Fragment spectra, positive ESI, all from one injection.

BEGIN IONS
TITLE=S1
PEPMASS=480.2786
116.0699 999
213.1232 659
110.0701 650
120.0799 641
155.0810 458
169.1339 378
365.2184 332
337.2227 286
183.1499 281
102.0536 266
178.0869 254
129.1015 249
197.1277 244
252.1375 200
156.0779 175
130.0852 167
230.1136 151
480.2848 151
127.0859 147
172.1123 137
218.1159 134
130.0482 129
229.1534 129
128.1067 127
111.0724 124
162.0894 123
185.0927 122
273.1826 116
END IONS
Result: Tentatively CCC(C)C(NC(=O)C1CCCN1C(=O)CNC(=O)C1CCCN1)C(=O)N1CCCC1C(=O)O or a related isomer (C23H37N5O6, [M+H]+). Class: Polypeptides. A better scan would help confirm this. RT 4.6 min.
Annotated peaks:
  102.0536 C4H8NO2+
  110.0701 C5H8N3+
  116.0699 C5H10NO2+
  127.0859 C6H11N2O+
  128.1067 C7H14NO+
  129.1015 C6H13N2O+
  130.0482 C5H8NO3+
  130.0852 C6H12NO2+
  155.0810 C7H11N2O2+
  162.0894 C10H12NO+
  169.1339 C9H17N2O+
  172.1123 C12H14N+
  178.0869 C10H12NO2+
  183.1499 C10H19N2O+
  185.0927 C8H13N2O3+
  197.1277 C10H17N2O2+
  213.1232 C10H17N2O3+
  218.1159 C13H16NO2+
  229.1534 C11H21N2O3+
  252.1375 C17H18NO+
  273.1826 C18H25O2+
  365.2184 C18H29N4O4+
Possible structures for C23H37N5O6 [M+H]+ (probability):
  CCC(C)C(NC(=O)C1CCCN1C(=O)CNC(=O)C1CCCN1)C(=O)N1CCCC1C(=O)O 0.31
  CC(C)CC(NC(=O)C1CCCN1C(=O)CNC(=O)C1CCCN1)C(=O)N1CCCC1C(=O)O (in silico) 0.04
  other 0.65

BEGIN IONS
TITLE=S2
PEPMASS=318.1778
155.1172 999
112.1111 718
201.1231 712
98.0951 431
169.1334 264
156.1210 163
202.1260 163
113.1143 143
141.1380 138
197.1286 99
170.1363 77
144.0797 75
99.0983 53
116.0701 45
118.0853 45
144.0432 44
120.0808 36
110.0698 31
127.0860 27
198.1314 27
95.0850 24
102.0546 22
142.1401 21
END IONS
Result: Low-mass fragments fit 141.1380 C8H17N2+, 112.1111 C7H14N+, 98.0951 C6H12N+. Candidate ion formulas, none certain: C17H24N3O3+ 0.12. RT 4.4 min.

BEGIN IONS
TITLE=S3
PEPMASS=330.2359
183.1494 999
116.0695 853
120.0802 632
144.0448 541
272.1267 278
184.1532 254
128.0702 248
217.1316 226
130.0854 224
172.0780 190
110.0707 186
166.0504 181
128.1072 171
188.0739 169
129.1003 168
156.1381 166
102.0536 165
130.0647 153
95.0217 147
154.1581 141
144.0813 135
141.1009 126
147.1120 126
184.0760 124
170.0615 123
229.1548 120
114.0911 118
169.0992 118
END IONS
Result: Low-mass fragments fit 154.1581 C10H20N+, 116.0695 C5H10NO2+, 102.0536 C4H8NO2+. Candidate ion formulas, none certain: C16H32N3O4+ 0.29. RT 4.5 min.

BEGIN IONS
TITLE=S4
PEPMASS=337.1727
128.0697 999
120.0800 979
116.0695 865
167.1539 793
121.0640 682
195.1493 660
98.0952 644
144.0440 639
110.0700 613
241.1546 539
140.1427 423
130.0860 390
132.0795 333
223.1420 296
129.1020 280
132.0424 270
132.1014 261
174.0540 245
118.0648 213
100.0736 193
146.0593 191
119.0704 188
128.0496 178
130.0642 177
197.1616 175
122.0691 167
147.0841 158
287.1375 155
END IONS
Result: Low-mass fragments fit 140.1427 C9H18N+, 116.0695 C5H10NO2+, 98.0952 C6H12N+. Candidate ion formulas, none certain: C17H25N2O5+ 0.13. RT 4.6 min.

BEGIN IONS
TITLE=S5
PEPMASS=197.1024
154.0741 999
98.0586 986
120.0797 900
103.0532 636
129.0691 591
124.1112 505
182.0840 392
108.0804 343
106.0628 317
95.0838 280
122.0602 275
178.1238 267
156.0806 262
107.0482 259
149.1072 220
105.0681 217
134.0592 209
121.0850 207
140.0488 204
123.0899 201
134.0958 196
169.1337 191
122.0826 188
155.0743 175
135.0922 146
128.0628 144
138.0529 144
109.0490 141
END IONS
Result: Candidate ion formulas, none certain: C8H13N4O2+ 0.15. RT 4.2 min.

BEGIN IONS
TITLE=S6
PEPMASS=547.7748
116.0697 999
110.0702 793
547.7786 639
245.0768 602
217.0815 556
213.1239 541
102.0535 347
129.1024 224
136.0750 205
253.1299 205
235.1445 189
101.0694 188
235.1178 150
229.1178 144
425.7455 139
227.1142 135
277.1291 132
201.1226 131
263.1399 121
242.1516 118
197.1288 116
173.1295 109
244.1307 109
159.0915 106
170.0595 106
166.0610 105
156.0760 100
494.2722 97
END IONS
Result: Low-mass fragments fit 116.0697 C5H10NO2+, 102.0535 C4H8NO2+, 101.0694 C4H9N2O+. RT 4.0 min.

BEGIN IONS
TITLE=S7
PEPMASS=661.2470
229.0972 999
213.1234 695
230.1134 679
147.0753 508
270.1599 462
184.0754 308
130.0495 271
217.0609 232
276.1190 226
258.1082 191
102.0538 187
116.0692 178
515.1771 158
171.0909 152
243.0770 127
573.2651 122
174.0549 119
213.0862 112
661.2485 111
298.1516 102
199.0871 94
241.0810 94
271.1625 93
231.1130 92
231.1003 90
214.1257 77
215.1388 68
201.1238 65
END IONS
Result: Low-mass fragments fit 116.0692 C5H10NO2+, 102.0538 C4H8NO2+. RT 4.6 min.

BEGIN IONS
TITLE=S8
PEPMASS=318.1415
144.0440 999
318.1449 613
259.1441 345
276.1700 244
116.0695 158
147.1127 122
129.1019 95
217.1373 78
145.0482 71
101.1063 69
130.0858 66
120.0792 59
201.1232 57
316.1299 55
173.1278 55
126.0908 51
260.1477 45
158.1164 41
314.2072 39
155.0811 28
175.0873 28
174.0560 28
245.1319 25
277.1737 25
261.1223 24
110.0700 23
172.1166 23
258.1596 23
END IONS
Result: Low-mass fragments fit 116.0695 C5H10NO2+, 101.1063 C5H13N2+. Candidate ion formulas, none certain: C16H20N3O4+ 0.28. RT 4.3 min.

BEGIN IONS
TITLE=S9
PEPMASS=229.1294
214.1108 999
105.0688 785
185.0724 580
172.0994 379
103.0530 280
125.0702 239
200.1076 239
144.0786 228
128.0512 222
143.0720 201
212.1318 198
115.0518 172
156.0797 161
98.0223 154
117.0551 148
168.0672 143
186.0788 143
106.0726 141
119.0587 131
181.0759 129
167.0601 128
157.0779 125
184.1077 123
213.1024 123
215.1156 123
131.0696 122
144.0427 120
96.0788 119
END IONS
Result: Mass differences fit CH3NO to 184.1077. RT 4.3 min.

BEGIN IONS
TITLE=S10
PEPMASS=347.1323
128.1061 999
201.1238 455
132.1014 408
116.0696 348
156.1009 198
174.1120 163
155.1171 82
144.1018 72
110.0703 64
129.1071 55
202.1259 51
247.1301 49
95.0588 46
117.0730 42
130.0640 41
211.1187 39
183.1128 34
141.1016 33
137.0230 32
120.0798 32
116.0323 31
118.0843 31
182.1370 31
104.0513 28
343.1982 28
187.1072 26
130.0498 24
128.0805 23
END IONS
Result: Ion formula probably C16H19N4O5+. A better scan would help confirm this. RT 3.9 min.
Annotated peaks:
  95.0588 C5H7N2+
  110.0703 C5H8N3+
  116.0696 C5H10NO2+
  128.1061 C7H14NO+
  130.0640 C9H8N+
  132.1014 C6H14NO2+
  144.1018 C7H14NO2+
  155.1171 C8H15N2O+
  156.1009 C8H14NO2+
Possible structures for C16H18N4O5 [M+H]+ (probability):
  CC1OC(c2cccc(O)c2O)=NC1C(=O)N(O)CCc1c[nH]cn1 0.19
  OPV, CC1ON(CCc2cnc[nH]2)C(=O)C1NC(=O)c1cccc(O)c1O 0.14
  other 0.67

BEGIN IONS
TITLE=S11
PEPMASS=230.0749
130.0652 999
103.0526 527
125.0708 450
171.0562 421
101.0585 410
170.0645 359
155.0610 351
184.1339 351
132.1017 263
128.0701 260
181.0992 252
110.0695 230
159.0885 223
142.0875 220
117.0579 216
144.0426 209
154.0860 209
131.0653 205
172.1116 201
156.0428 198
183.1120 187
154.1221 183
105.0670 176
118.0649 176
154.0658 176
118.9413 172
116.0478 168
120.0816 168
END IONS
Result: No confident match or formula. RT 4.6 min.

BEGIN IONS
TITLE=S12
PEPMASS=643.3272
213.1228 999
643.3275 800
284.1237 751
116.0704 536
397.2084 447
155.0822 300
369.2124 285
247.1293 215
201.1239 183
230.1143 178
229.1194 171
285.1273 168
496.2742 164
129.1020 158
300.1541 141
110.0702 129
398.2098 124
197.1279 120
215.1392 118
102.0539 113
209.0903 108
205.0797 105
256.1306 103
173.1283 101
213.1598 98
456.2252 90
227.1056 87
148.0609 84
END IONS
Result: C28H47N6O11+; most likely C28H46N6O11 as [M+H]+. No structure assigned. RT 3.9 min.
Annotated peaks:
  102.0539 C4H8NO2+
  110.0702 C5H8N3+
  116.0704 C5H10NO2+
  129.1020 C6H13N2O+
  155.0822 C7H11N2O2+
  173.1283 C8H17N2O2+
  197.1279 C10H17N2O2+
  209.0903 C10H13N2O3+
  213.1228 C10H17N2O3+
  213.1598 C11H21N2O2+
  215.1392 C10H19N2O3+
  227.1056 C15H15O2+
  643.3275 C28H47N6O11+ precursor

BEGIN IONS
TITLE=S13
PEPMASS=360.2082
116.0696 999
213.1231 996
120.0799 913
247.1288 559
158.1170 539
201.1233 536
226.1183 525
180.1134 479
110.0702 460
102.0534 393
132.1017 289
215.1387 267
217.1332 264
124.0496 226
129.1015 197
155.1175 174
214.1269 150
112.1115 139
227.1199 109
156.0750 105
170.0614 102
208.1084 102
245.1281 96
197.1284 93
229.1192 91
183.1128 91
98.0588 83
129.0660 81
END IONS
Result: Ion formula probably C16H30N3O6+. This spectrum alone may not be enough to confirm it. RT 4.0 min.
Annotated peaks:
  98.0588 C5H8NO+
  102.0534 C4H8NO2+
  110.0702 C5H8N3+
  112.1115 C7H14N+
  116.0696 C5H10NO2+
  124.0496 C5H6N3O+
  129.0660 C5H9N2O2+
  129.1015 C6H13N2O+
  132.1017 C6H14NO2+
  155.1175 C8H15N2O+
  156.0750 C6H10N3O2+
  158.1170 C8H16NO2+
  183.1128 C9H15N2O2+
  197.1284 C10H17N2O2+
  201.1233 C9H17N2O3+
  213.1231 C10H17N2O3+
  215.1387 C10H19N2O3+
  217.1332 C13H17N2O+
  226.1183 C10H16N3O3+
  245.1281 C14H17N2O2+
Possible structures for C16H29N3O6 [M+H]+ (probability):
  Asp-Ile-Ile, CCC(C)C(NC(=O)C(NC(=O)C(N)CC(=O)O)C(C)CC)C(=O)O 0.06
  Asp-Leu-Ile, CCC(C)C(NC(=O)C(CC(C)C)NC(=O)C(N)CC(=O)O)C(=O)O 0.04
  Asp-Leu-Leu, CC(C)CC(NC(=O)C(CC(C)C)NC(=O)C(N)CC(=O)O)C(=O)O 0.04
  Asp-Ile-Leu, CCC(C)C(NC(=O)C(N)CC(=O)O)C(=O)NC(CC(C)C)C(=O)O 0.04
  other 0.82

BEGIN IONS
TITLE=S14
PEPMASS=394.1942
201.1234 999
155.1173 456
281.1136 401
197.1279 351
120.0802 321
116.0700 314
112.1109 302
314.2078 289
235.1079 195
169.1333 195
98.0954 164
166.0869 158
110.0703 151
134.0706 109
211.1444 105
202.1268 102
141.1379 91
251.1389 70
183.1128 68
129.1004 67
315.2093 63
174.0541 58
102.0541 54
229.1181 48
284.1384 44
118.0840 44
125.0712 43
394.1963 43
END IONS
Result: Ion formula probably C19H28N3O6+. RT 4.4 min.
Annotated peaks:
  98.0954 C6H12N+
  102.0541 C4H8NO2+
  110.0703 C5H8N3+
  112.1109 C7H14N+
  116.0700 C5H10NO2+
  118.0840 C5H12NO2+
  125.0712 C6H9N2O+
  129.1004 C6H13N2O+
  134.0706 C7H8N3+
  141.1379 C8H17N2+
  155.1173 C8H15N2O+
  166.0869 C9H12NO2+
  169.1333 C9H17N2O+
  174.0541 C10H8NO2+
  183.1128 C9H15N2O2+
  197.1279 C10H17N2O2+
  201.1234 C9H17N2O3+
  229.1181 C10H17N2O4+
  284.1384 C16H18N3O2+
  394.1963 C19H28N3O6+ precursor

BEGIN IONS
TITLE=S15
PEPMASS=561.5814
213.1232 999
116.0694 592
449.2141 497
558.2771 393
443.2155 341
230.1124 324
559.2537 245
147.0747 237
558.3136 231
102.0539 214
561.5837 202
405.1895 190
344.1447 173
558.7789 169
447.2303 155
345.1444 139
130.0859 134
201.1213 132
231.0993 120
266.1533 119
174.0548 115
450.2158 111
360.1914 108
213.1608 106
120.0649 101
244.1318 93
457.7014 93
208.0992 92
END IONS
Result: Low-mass fragments fit 116.0694 C5H10NO2+, 102.0539 C4H8NO2+. RT 4.5 min.

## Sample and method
Organism: Photorhabdus or Xenorhabdus
MS platform: impact
Preparation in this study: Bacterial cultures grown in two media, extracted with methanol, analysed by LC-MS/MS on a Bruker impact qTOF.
Material: bacterial culture extract
Extract: methanol
Method: Bruker impact qTOF LC-MS/MS
Study: PhotoXeno Thai screen
Accession: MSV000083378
